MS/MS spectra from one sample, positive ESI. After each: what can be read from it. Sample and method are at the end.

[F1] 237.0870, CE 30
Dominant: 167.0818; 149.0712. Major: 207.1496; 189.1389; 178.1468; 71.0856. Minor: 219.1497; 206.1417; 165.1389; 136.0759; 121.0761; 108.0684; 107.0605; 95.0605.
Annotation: Ion C11H13N2O4+, likely [M+H]+ of C11H12N2O4; structure open. Confidence 0.74.
Assigned peaks: 167.0818 C8H11N2O2+ (C3H2O2 lost); 149.0712 C8H9N2O+ (C3H4O3 lost); 136.0759 C8H10NO+; 121.0761 C7H9N2+; 108.0684 C6H8N2+•; 107.0605 C6H7N2+; 95.0605 C5H7N2+
Possible structures for C11H12N2O4 [M+H]+ (probability): Formylkynurenine, NC(CC(=O)c1ccccc1NC=O)C(=O)O, p=0.31; 4-(2-aminophenyl)-2-formamido-4-oxobutanoic acid, Nc1ccccc1C(=O)CC(NC=O)C(=O)O, p=0.09; none of these, p=0.60

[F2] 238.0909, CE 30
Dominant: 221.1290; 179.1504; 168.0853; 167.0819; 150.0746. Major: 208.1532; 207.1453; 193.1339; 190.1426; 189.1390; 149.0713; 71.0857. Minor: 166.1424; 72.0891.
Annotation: Best ion formula, uncertain: C11H13N2O4+. What was isolated is the M+1 isotope of that ion.

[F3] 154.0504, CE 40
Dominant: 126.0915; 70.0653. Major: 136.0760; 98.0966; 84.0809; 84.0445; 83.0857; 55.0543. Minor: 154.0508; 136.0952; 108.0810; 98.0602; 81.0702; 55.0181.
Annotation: Best ion formula, uncertain: C7H8NO3+. A better scan would help confirm this.

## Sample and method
Sample origin: Bacteroides uniformis
Instrument: Thermo Orbitrap Exploris 480
Material: culture supernatant
Strain: strain C8
Medium: tryptic soy broth
Sample: sample source: Human gut bacteria; condition: Control; chromatography: Reversed phase; CORTECS UPLC T3 (50 x 2.1mm, 1.6um)
Study: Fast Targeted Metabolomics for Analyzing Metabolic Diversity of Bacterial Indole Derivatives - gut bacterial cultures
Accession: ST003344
